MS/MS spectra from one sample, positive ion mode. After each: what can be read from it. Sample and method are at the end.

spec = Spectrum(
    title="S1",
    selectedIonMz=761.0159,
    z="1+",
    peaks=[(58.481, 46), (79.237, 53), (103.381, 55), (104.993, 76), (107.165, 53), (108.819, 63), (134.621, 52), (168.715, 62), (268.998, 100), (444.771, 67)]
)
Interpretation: Likely salt cluster ion: C18H27O18Na10+. A better scan would help confirm this. (p = 0.84). Observed at 35 s.

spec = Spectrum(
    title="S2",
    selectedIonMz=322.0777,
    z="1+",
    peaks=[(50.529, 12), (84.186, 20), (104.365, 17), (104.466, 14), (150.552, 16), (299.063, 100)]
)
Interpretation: Reads as siloxane background ion. A better scan would help confirm this. (p = 0.93). Observed at 35 s.

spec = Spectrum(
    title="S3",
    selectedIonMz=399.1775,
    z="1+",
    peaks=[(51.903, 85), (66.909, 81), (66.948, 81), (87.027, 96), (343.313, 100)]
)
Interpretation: Tentative composition C21H28NaO6+. This ion alone may not settle the call. Much of the strong signal is not assigned to this ion. Observed at 36 s.

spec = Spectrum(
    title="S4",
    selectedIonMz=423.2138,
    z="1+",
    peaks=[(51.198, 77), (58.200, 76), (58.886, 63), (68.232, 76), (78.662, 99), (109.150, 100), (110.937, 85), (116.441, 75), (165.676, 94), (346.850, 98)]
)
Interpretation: Tentative composition C24H32NaO5+. This ion alone may not settle the call. Much of the strong signal is not assigned to this ion. Observed at 36 s.

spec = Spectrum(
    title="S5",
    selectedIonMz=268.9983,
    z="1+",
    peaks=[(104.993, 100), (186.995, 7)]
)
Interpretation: Likely salt cluster ion: C6H9O6Na4+. (p = 0.97). Observed at 37 s.

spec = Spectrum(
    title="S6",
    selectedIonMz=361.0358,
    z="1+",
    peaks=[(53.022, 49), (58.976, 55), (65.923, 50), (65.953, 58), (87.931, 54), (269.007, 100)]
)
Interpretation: Reads as inorganic or metal-containing ion. (p = 0.65). Observed at 37 s.

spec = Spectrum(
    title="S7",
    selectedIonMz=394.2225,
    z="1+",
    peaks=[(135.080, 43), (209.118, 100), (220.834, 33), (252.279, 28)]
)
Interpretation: Best structure, with high confidence: Bisphenol A bis(2,3-dihydroxypropyl) ether, CC(C)(c1ccc(OCC(O)CO)cc1)c1ccc(OCC(O)CO)cc1 (C21H28O6, [M+NH4]+). Observed at 39 s.

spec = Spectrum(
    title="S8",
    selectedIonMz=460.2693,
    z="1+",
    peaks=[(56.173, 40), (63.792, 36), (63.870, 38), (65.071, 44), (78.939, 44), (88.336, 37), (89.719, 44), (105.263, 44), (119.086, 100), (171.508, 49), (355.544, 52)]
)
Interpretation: Tentative composition C26H38NO6+. A better scan would help confirm this. Much of the strong signal is not assigned to this ion. Observed at 39 s.

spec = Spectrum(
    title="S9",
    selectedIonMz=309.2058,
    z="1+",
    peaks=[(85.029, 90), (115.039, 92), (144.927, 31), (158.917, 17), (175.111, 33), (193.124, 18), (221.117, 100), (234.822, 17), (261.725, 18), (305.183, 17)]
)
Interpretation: C18H29O4+; most likely C18H28O4 as [M+H]+. No structure assigned. (p = 0.79). Observed at 41 s.
Peak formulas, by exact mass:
  85.029 C4H5O2+
  115.039 C5H7O3+
  175.111 C12H15O+
  193.124 C12H17O2+
  221.117 C13H17O3+

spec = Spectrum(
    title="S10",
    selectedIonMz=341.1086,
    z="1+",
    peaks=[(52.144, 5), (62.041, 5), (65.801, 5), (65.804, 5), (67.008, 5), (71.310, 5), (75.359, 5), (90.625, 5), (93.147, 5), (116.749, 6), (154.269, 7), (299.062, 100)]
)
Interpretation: Reads as siloxane background ion. A better scan would help confirm this. (p = 0.93). Observed at 43 s.

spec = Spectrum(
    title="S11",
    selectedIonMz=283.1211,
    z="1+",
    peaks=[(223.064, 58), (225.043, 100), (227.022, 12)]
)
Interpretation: Reads as siloxane background ion. (p = 0.95). Observed at 44 s.

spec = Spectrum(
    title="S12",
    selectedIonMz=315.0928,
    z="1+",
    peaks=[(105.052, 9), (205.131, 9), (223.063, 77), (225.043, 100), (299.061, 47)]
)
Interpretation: Reads as siloxane background ion. (p = 0.95). Observed at 44 s.

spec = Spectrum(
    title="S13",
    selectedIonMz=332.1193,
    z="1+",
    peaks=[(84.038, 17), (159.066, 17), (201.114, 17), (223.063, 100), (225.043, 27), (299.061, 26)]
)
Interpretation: Reads as siloxane background ion. (p = 0.95). Observed at 44 s.

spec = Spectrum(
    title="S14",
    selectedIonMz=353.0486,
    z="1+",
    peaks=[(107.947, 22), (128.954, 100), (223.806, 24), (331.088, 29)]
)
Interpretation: Reads as inorganic or metal-containing ion. (p = 0.65). Observed at 45 s.

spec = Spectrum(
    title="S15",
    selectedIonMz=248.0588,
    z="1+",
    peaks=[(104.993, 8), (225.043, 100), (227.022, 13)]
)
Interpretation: Reads as siloxane background ion. (p = 0.95). Observed at 45 s.

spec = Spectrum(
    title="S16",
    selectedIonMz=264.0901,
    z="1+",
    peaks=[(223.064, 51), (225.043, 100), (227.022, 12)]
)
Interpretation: Reads as siloxane background ion. (p = 0.95). Observed at 45 s.

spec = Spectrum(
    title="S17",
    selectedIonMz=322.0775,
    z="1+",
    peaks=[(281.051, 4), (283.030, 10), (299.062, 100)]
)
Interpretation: Reads as siloxane background ion. (p = 0.95). Observed at 45 s.

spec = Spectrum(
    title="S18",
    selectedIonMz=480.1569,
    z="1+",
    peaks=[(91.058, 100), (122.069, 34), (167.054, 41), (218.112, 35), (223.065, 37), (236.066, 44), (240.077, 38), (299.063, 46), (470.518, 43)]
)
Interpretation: Reads as siloxane background ion. A better scan would help confirm this. (p = 0.93). Observed at 45 s.

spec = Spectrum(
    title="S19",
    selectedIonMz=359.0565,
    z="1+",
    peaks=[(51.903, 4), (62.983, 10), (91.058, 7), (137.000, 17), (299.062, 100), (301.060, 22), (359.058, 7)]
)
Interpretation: Reads as siloxane background ion. (p = 0.95). Observed at 45 s.

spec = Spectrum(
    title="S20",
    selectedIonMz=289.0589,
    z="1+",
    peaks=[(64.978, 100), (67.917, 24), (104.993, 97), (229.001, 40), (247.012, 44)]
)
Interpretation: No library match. Formula candidates: C11H14ClN2O5+ (87% of fragment height). Precursor loses C3H6 to 247.012. Observed at 45 s.

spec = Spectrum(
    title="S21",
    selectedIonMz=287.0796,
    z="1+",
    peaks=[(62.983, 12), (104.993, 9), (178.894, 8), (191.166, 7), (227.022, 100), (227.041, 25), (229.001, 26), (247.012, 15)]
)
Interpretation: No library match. Formula candidates: C11H16N2O5P+ (50% of fragment height). Observed at 46 s.

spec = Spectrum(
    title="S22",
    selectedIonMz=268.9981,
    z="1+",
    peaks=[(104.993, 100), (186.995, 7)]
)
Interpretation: Likely salt cluster ion: C6H9O6Na4+. A better scan would help confirm this. (p = 0.95). Observed at 47 s.

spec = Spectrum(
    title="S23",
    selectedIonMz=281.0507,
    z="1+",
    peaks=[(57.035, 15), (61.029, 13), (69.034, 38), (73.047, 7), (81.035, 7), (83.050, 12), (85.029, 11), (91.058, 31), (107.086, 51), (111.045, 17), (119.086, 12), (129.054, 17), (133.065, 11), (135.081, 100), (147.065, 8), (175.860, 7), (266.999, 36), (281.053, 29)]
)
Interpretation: Reads as siloxane background ion. A better scan would help confirm this. (p = 0.93). Observed at 47 s.

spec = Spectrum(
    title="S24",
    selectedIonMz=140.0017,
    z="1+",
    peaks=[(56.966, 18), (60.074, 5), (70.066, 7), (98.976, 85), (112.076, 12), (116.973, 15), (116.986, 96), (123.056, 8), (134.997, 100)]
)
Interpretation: Reads as inorganic or metal-containing ion. (p = 0.80). Observed at 49 s.

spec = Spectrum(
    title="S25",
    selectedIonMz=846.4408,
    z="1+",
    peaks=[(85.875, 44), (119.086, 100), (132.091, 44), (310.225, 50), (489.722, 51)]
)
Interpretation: [2M+NH4]+ of C24H30O6; a weak lead is Dimethyldibenzylidene sorbitol, Cc1ccc(C2OC3COC(c4ccc(C)c(C)c4)OC3C(C(O)CO)O2)cc1C or something close to it. This ion alone may not settle the call. (p = 0.57). Observed at 49 s.
Peak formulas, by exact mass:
  119.086 C9H11+
  310.225 C14H32NO6+

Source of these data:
Organism: Homo sapiens
Acquired on: Thermo Scientific Q Exactive Orbitrap
Time: run-in end (before transplantation)
Method: lipidomics positive mode
Treatment: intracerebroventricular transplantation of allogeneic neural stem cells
Material: cerebrospinal fluid
Clinical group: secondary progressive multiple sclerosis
Sample metadata: time group: REND
Study: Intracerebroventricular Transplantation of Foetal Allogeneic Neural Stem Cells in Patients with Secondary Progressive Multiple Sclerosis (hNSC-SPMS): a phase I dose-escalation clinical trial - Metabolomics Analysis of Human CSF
